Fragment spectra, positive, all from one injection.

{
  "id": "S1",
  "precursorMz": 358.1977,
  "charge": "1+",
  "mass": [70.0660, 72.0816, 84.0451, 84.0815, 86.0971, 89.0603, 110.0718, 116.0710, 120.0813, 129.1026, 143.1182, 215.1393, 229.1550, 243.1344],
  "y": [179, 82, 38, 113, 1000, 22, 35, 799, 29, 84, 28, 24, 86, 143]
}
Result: Tentatively Ile-Glu-Pro, CCC(C)C(N)C(=O)NC(CCC(=O)O)C(=O)N1CCCC1C(=O)O or a related isomer (C16H27N3O6, [M+H]+). RT = 9.3 min.
Assigned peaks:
- 70.0660 C4H8N+
- 72.0816 C4H10N+
- 84.0815 C5H10N+
- 86.0971 C5H12N+
- 116.0710 C5H10NO2+
- 129.1026 C6H13N2O+
- 229.1550 C11H21N2O3+
- 243.1344 C11H19N2O4+
Ranked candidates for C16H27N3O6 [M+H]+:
- Ile-Glu-Pro, CCC(C)C(N)C(=O)NC(CCC(=O)O)C(=O)N1CCCC1C(=O)O: 0.26
- Leu-Glu-Pro, CC(C)CC(N)C(=O)NC(CCC(=O)O)C(=O)N1CCCC1C(=O)O: 0.08
- not listed: 0.66

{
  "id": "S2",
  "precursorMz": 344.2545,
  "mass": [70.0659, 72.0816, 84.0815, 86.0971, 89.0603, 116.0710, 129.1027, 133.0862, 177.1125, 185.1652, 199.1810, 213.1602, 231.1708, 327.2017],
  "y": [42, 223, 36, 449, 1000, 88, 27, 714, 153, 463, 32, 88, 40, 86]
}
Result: Tentatively Val-Leu-Ile, CCC(C)C(NC(=O)C(CC(C)C)NC(=O)C(N)C(C)C)C(=O)O or a related isomer (C17H33N3O4, [M+H]+). RT = 9.3 min.
Assigned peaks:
- 70.0659 C4H8N+
- 72.0816 C4H10N+
- 86.0971 C5H12N+
- 116.0710 C5H10NO2+
- 185.1652 C10H21N2O+
- 213.1602 C11H21N2O2+
- 231.1708 C11H23N2O3+

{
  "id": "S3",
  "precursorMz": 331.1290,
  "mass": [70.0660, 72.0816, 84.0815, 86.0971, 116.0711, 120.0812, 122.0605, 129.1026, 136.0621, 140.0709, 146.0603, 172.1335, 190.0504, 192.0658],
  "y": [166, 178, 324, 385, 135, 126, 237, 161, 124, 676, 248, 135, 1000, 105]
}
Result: Ion formula probably C17H19N2O5+. RT = 9.3 min.
Assigned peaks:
- 70.0660 C4H8N+
- 72.0816 C4H10N+
- 84.0815 C5H10N+
- 86.0971 C5H12N+
- 116.0711 C5H10NO2+
- 120.0812 C8H10N+
- 122.0605 C7H8NO+
- 129.1026 C6H13N2O+
- 140.0709 C7H10NO2+
- 146.0603 C9H8NO+
- 190.0504 C10H8NO3+
- 192.0658 C10H10NO3+

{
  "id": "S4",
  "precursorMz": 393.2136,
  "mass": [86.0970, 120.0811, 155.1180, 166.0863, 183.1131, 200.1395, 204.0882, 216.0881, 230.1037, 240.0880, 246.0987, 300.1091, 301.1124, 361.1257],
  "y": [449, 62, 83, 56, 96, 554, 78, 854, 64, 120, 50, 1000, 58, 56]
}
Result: The ion is C19H29N4O5+. Class: Polypeptides. RT = 9.3 min.
Assigned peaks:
- 86.0970 C5H12N+
- 120.0811 C8H10N+
- 155.1180 C8H15N2O+
- 166.0863 C9H12NO2+
- 183.1131 C9H15N2O2+
- 200.1395 C9H18N3O2+
- 204.0882 C8H14NO5+
- 216.0881 C9H14NO5+
- 230.1037 C10H16NO5+
- 240.0880 C11H14NO5+

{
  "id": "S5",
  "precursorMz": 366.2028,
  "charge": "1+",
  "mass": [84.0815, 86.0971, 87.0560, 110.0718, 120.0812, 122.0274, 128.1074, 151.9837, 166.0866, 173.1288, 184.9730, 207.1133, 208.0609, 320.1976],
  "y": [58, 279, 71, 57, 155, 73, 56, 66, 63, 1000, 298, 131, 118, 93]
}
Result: Tentatively Ser-Leu-Phe, CC(C)CC(NC(=O)C(N)CO)C(=O)NC(Cc1ccccc1)C(=O)O or a related isomer (C18H27N3O5, [M+H]+). Class: Polypeptides. RT = 9.3 min.
Assigned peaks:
- 84.0815 C5H10N+
- 86.0971 C5H12N+
- 87.0560 C3H7N2O+
- 110.0718 C5H8N3+
- 120.0812 C8H10N+
- 128.1074 C7H14NO+
- 166.0866 C9H12NO2+
- 173.1288 C8H17N2O2+
- 207.1133 C11H15N2O2+
- 208.0609 C10H10NO4+
- 320.1976 C17H26N3O3+ (CH2O2 lost)
Ranked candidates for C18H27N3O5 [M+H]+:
- Ser-Ile-Phe, CCC(C)C(NC(=O)C(N)CO)C(=O)NC(Cc1ccccc1)C(=O)O: 0.23
- Ser-Leu-Phe, CC(C)CC(NC(=O)C(N)CO)C(=O)NC(Cc1ccccc1)C(=O)O: 0.13
- not listed: 0.64

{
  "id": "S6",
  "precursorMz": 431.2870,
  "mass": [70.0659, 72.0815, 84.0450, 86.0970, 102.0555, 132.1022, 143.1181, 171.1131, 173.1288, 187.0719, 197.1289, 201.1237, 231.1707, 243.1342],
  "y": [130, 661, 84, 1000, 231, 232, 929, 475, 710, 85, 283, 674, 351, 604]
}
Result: Ion formula probably C20H39N4O6+. RT = 9.3 min.
Assigned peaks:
- 70.0659 C4H8N+
- 72.0815 C4H10N+
- 84.0450 C4H6NO+
- 86.0970 C5H12N+
- 102.0555 C4H8NO2+
- 132.1022 C6H14NO2+
- 143.1181 C7H15N2O+
- 171.1131 C8H15N2O2+
- 173.1288 C8H17N2O2+
- 187.0719 C7H11N2O4+
- 197.1289 C10H17N2O2+
- 201.1237 C9H17N2O3+
- 231.1707 C11H23N2O3+
- 243.1342 C11H19N2O4+

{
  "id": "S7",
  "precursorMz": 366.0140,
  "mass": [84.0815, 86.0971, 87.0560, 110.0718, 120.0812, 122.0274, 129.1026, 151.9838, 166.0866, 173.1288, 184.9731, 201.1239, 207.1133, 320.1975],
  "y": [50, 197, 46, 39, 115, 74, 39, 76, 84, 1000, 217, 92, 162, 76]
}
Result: Low-mass fragments fit 120.0812 C8H10N+, 86.0971 C5H12N+. Often a marker: 86.0971 (leucine or isoleucine immonium); isomers are possible. No confident formula. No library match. RT = 9.3 min

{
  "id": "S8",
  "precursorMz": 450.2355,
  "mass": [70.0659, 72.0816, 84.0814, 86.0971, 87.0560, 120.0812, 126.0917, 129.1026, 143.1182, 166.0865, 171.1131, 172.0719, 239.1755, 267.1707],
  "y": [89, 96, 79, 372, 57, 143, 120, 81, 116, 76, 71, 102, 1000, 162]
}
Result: Likely formula C21H31N5O6 ([M+H]+, ion C21H32N5O6+). RT = 9.3 min.
Assigned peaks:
- 70.0659 C4H8N+
- 72.0816 C4H10N+
- 84.0814 C5H10N+
- 86.0971 C5H12N+
- 87.0560 C3H7N2O+
- 120.0812 C8H10N+
- 126.0917 C7H12NO+
- 129.1026 C6H13N2O+
- 143.1182 C7H15N2O+
- 166.0865 C9H12NO2+
- 171.1131 C8H15N2O2+
- 172.0719 C6H10N3O3+
- 239.1755 C13H23N2O2+
- 267.1707 C14H23N2O3+

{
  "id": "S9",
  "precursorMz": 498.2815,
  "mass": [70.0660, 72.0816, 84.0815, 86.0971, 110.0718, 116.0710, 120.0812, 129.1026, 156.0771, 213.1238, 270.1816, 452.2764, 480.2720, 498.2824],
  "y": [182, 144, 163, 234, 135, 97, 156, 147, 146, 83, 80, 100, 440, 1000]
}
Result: Ion formula probably C24H40N3O8+. This scan alone may not settle the call. RT = 9.3 min.
Assigned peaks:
- 70.0660 C4H8N+
- 72.0816 C4H10N+
- 84.0815 C5H10N+
- 86.0971 C5H12N+
- 110.0718 C5H8N3+
- 116.0710 C5H10NO2+
- 120.0812 C8H10N+
- 129.1026 C6H13N2O+
- 156.0771 C6H10N3O2+
- 213.1238 C10H17N2O3+
- 270.1816 C13H24N3O3+
- 452.2764 C23H38N3O6+ (CH2O2 lost)
- 480.2720 C24H38N3O7+ (H2O lost)
- 498.2824 C24H40N3O8+ precursor

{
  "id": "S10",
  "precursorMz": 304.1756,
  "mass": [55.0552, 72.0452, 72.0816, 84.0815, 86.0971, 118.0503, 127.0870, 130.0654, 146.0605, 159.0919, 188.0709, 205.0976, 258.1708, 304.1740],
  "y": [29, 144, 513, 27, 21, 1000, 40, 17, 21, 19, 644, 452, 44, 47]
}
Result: Ion formula probably C14H26NO6+. This spectrum alone may not be enough to confirm it. RT = 9.3 min.
Assigned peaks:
- 72.0452 C3H6NO+
- 72.0816 C4H10N+
- 118.0503 C4H8NO3+
- 188.0709 C11H10NO2+
- 258.1708 C13H24NO4+ (CH2O2 lost)
- 304.1740 C14H26NO6+ precursor

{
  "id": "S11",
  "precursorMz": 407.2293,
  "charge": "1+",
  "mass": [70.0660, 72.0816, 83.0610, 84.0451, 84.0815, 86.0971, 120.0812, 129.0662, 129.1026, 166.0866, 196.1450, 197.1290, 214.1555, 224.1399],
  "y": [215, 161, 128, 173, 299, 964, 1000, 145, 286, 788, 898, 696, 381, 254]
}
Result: Tentatively Gln-Ile-Phe, CCC(C)C(NC(=O)C(N)CCC(N)=O)C(=O)NC(Cc1ccccc1)C(=O)O or a related isomer (C20H30N4O5, [M+H]+). RT = 9.3 min.
Assigned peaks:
- 70.0660 C4H8N+
- 72.0816 C4H10N+
- 83.0610 C4H7N2+
- 84.0451 C4H6NO+
- 84.0815 C5H10N+
- 86.0971 C5H12N+
- 120.0812 C8H10N+
- 129.0662 C5H9N2O2+
- 129.1026 C6H13N2O+
- 166.0866 C9H12NO2+
- 196.1450 C10H18N3O+
- 197.1290 C10H17N2O2+
- 214.1555 C10H20N3O2+
- 224.1399 C11H18N3O2+
Ranked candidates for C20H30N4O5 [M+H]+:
- Gln-Ile-Phe, CCC(C)C(NC(=O)C(N)CCC(N)=O)C(=O)NC(Cc1ccccc1)C(=O)O: 0.23
- Gln-Leu-Phe, CC(C)CC(NC(=O)C(N)CCC(N)=O)C(=O)NC(Cc1ccccc1)C(=O)O: 0.08
- not listed: 0.69

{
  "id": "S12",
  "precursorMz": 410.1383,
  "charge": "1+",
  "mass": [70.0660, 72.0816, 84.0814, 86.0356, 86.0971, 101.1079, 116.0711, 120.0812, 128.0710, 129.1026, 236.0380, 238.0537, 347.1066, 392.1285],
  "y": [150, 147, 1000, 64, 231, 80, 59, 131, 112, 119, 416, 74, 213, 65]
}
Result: Likely formula C18H23N3O6S ([M+H]+, ion C18H24N3O6S+). RT = 9.3 min.
Assigned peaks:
- 70.0660 C4H8N+
- 72.0816 C4H10N+
- 84.0814 C5H10N+
- 86.0971 C5H12N+
- 101.1079 C5H13N2+
- 116.0711 C5H10NO2+
- 120.0812 C8H10N+
- 128.0710 C6H10NO2+
- 129.1026 C6H13N2O+
- 236.0380 C11H10NO3S+
- 238.0537 C11H12NO3S+
- 347.1066 C17H19N2O4S+ (CH5NO2 lost)
- 392.1285 C18H22N3O5S+ (H2O lost)

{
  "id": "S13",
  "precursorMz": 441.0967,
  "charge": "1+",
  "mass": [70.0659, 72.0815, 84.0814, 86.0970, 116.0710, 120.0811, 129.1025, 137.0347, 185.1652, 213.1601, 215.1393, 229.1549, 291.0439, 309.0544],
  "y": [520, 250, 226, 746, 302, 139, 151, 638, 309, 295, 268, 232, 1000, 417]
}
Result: Precursor loses C5H8O4 to 309.0544. Tentative formulas, best first: C18H21N2O9S+ (90% of fragment height). Top candidate: [M+H]+ of C18H20N2O9S. Under C18H21N2O9S+: assigned ions: 309.0544 C13H13N2O5S+, 291.0439 C13H11N2O4S+, 137.0347 C6H5N2O2+, 129.1025 C6H13N2O+, 120.0811 C8H10N+, 116.0710 C5H10NO2+, 86.0970 C5H12N+, 84.0814 C5H10N+, 72.0815 C4H10N+, 70.0659 C4H8N+. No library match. RT = 9.3 min

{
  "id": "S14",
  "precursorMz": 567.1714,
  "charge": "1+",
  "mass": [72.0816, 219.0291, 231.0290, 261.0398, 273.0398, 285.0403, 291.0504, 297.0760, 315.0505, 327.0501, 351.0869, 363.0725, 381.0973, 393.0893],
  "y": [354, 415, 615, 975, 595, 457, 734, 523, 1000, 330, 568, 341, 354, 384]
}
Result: Low-mass fragments fit 72.0816 C4H10N+. No confident formula. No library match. RT = 9.4 min

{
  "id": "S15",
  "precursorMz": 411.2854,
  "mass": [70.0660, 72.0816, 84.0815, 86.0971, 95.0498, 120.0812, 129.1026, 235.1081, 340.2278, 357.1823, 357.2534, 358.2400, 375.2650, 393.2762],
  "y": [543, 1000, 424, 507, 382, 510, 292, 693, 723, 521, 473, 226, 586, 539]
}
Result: The ion is C22H39N2O5+. This scan alone may not settle the call. RT = 9.4 min.
Assigned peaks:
- 70.0660 C4H8N+
- 72.0816 C4H10N+
- 84.0815 C5H10N+
- 86.0971 C5H12N+
- 95.0498 C6H7O+
- 120.0812 C8H10N+
- 129.1026 C6H13N2O+
- 340.2278 C22H30NO2+ (H9NO3 lost)
- 358.2400 C22H32NO3+ (2 H2O + NH3 lost)
- 375.2650 C22H35N2O3+ (2 H2O lost)
- 393.2762 C22H37N2O4+ (H2O lost)

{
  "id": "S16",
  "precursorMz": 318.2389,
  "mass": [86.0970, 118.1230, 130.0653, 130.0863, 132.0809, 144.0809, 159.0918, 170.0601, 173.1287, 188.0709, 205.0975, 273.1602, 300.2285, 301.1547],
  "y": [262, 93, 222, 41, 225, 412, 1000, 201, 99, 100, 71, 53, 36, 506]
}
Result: Likely formula C15H31N3O4 ([M+H]+, ion C15H32N3O4+). This scan alone may not settle the call. RT = 9.4 min.
Assigned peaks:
- 86.0970 C5H12N+
- 118.1230 C6H16NO+
- 130.0653 C9H8N+
- 130.0863 C6H12NO2+
- 132.0809 C9H10N+
- 144.0809 C10H10N+
- 159.0918 C10H11N2+
- 173.1287 C8H17N2O2+

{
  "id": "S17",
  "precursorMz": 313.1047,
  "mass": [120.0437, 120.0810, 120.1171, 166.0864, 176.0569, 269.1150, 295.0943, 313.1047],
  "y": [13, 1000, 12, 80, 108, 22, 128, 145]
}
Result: Precursor loses H2O to 295.0943. Low-mass fragments fit 120.0810 C8H10N+. Often a marker: 120.0810 (phenylalanine immonium); isomers are possible. Tentative formulas, best first: C13H17N2O7+ (90% of fragment height). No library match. RT = 9.4 min

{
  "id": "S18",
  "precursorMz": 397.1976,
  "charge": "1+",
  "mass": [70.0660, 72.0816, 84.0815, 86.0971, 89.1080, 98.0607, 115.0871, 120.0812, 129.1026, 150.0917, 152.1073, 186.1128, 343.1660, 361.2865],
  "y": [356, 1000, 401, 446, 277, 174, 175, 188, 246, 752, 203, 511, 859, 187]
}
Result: Likely formula C19H28N2O7 ([M+H]+, ion C19H29N2O7+). This scan alone may not settle the call. RT = 9.4 min.
Assigned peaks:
- 70.0660 C4H8N+
- 72.0816 C4H10N+
- 84.0815 C5H10N+
- 86.0971 C5H12N+
- 89.1080 C4H13N2+
- 98.0607 C5H8NO+
- 115.0871 C5H11N2O+
- 120.0812 C8H10N+
- 129.1026 C6H13N2O+
- 150.0917 C9H12NO+
- 152.1073 C9H14NO+
- 186.1128 C9H16NO3+
- 343.1660 C19H23N2O4+ (3 H2O lost)

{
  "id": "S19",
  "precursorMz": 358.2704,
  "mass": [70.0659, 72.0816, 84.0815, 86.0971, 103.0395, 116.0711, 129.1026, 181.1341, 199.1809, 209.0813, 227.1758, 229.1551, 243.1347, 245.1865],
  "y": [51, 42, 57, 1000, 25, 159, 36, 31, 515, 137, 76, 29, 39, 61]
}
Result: Likely formula C18H35N3O4 ([M+H]+, ion C18H36N3O4+). RT = 9.4 min.
Assigned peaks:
- 70.0659 C4H8N+
- 72.0816 C4H10N+
- 84.0815 C5H10N+
- 86.0971 C5H12N+
- 116.0711 C5H10NO2+
- 199.1809 C11H23N2O+
- 227.1758 C12H23N2O2+
- 245.1865 C12H25N2O3+
Ranked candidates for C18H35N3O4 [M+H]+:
- Leu-leu-leu, CC(C)CC(N)C(=O)NC(CC(C)C)C(=O)NC(CC(C)C)C(=O)O: 0.15
- Ile-Ile-Ile, CCC(C)C(N)C(=O)NC(C(=O)NC(C(=O)O)C(C)CC)C(C)CC: 0.04
- not listed: 0.81

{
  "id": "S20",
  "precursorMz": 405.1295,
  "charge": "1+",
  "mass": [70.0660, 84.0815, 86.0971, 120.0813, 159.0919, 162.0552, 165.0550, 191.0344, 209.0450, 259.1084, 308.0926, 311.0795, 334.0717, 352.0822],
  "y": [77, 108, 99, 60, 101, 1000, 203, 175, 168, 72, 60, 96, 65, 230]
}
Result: Ion formula probably C19H21N2O8+. Another ion of the same compound would help confirm this. RT = 9.4 min.
Assigned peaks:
- 70.0660 C4H8N+
- 84.0815 C5H10N+
- 86.0971 C5H12N+
- 120.0813 C8H10N+
- 159.0919 C10H11N2+
- 162.0552 C9H8NO2+
- 165.0550 C9H9O3+
- 191.0344 C10H7O4+
- 209.0450 C10H9O5+
- 259.1084 C14H15N2O3+
- 308.0926 C18H14NO4+ (CH7NO4 lost)
- 334.0717 C19H12NO5+ (H9NO3 lost)
- 352.0822 C19H14NO6+ (2 H2O + NH3 lost)

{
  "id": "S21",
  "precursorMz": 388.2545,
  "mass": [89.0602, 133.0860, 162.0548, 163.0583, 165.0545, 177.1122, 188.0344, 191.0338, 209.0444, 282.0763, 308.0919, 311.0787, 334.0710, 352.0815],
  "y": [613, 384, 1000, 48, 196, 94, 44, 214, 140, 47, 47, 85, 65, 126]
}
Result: The ion is C16H38NO9+. This scan alone may not settle the call. RT = 9.4 min.
Assigned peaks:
- 89.0602 C4H9O2+
- 133.0860 C6H13O3+
- 162.0548 C9H8NO2+
- 165.0545 C9H9O3+
- 177.1122 C8H17O4+

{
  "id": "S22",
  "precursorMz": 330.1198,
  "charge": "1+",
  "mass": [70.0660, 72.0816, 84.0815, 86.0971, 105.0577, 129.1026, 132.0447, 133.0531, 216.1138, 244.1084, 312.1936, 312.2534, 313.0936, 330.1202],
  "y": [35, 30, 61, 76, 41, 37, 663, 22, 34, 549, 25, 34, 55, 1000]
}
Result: Low-mass fragments fit 86.0971 C5H12N+, 84.0815 C5H10N+, 70.0660 C4H8N+. No confident formula. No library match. RT = 9.4 min

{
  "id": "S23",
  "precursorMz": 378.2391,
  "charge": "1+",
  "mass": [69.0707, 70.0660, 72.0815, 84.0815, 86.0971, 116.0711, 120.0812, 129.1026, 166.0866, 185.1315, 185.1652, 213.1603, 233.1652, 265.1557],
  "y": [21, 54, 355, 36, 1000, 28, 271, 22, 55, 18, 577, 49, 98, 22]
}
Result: Tentatively Val-Ile-Phe, CCC(C)C(NC(=O)C(N)C(C)C)C(=O)NC(Cc1ccccc1)C(=O)O or a related isomer (C20H31N3O4, [M+H]+). RT = 9.4 min.
Assigned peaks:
- 70.0660 C4H8N+
- 72.0815 C4H10N+
- 86.0971 C5H12N+
- 120.0812 C8H10N+
- 166.0866 C9H12NO2+
- 185.1652 C10H21N2O+
- 213.1603 C11H21N2O2+
- 233.1652 C14H21N2O+
Ranked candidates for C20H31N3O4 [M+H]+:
- Val-Leu-Phe, CC(C)CC(NC(=O)C(N)C(C)C)C(=O)NC(Cc1ccccc1)C(=O)O: 0.19
- Val-Ile-Phe, CCC(C)C(NC(=O)C(N)C(C)C)C(=O)NC(Cc1ccccc1)C(=O)O: 0.08
- not listed: 0.73

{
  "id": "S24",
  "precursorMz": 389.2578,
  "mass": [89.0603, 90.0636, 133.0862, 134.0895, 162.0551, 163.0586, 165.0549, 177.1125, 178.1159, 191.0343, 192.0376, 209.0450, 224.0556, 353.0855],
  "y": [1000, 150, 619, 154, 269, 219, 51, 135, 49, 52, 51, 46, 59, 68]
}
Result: The ion is C16H38NO9+. Class: Organooxygen compounds. What was isolated is the M+1 isotope of that ion. RT = 9.4 min

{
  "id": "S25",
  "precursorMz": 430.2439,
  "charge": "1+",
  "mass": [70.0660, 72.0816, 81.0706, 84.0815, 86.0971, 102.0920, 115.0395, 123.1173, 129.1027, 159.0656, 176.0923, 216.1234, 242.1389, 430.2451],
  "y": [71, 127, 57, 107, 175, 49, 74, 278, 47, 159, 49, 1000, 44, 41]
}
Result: Ion formula probably C21H36NO8+. RT = 9.4 min.
Assigned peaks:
- 70.0660 C4H8N+
- 72.0816 C4H10N+
- 81.0706 C6H9+
- 84.0815 C5H10N+
- 86.0971 C5H12N+
- 102.0920 C5H12NO+
- 115.0395 C5H7O3+
- 123.1173 C9H15+
- 159.0656 C7H11O4+
- 176.0923 C7H14NO4+
- 216.1234 C10H18NO4+
- 242.1389 C12H20NO4+
- 430.2451 C21H36NO8+ precursor
Ranked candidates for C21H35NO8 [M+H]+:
- CC1(C)CC(OC(=O)CCCC(=O)O)CC(C)(C)N1CCOC(=O)CCCC(=O)O (in silico): 0.14
- not listed: 0.86

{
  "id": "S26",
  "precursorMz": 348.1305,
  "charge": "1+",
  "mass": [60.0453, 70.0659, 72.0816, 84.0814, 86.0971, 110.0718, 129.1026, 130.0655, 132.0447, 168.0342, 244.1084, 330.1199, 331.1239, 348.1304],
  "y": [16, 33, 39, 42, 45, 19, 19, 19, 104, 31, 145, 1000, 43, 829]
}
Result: Precursor loses H2O to 330.1199. No confident formula. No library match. RT = 9.4 min

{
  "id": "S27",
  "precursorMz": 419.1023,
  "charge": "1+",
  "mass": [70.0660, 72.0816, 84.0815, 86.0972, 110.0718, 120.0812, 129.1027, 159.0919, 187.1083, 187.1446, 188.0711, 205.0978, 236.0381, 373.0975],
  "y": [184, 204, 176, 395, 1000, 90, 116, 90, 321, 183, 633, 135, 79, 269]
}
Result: Precursor loses CH2O2 to 373.0975. Low-mass fragments fit 159.0919 C10H11N2+, 120.0812 C8H10N+, 110.0718 C5H8N3+, 86.0972 C5H12N+, 84.0815 C5H10N+, 72.0816 C4H10N+, 70.0660 C4H8N+. Often a marker: 110.0718 (histidine immonium), 86.0972 (leucine or isoleucine immonium), 84.0815 (lysine or pipecolate immonium); isomers are possible. Tentative formulas, best first: C18H19N4O6S+ (97% of fragment height). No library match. RT = 9.4 min

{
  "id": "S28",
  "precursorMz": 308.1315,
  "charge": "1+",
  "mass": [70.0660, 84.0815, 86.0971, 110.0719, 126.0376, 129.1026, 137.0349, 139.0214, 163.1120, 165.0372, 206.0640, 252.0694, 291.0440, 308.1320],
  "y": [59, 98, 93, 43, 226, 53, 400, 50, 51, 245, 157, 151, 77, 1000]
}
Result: Precursor loses C4H8 to 252.0694. Low-mass fragments fit 86.0971 C5H12N+, 84.0815 C5H10N+, 70.0660 C4H8N+. Often a marker: 86.0971 (leucine or isoleucine immonium), 84.0815 (lysine or pipecolate immonium); isomers are possible. No confident formula. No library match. RT = 9.4 min

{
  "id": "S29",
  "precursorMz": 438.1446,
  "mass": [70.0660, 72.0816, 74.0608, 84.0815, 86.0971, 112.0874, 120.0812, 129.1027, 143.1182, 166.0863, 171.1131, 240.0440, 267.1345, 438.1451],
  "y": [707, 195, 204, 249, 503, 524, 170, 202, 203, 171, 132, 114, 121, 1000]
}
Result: Tentative formulas, best first: C26H20N3O4+ (96% of fragment height); C18H24N5O6S+ (100% of fragment height). Top candidate: [M+H]+ of C26H19N3O4. Under C26H20N3O4+: peaks explained: 120.0812 C8H10N+, 74.0608 C3H8NO+, 70.0660 C4H8N+. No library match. RT = 9.4 min

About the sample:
Source: Mus musculus
Mass spectrometer: Q-Exactive
Preparation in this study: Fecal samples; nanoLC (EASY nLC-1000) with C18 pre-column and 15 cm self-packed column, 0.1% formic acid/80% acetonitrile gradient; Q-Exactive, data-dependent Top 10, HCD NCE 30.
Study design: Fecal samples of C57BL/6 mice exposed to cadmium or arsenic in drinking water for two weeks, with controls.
Run details: material: feces; strain: C57BL/6; medium: drinking water; method: nanoLC Q-Exactive positive DDA; time: 2 weeks exposure
Project: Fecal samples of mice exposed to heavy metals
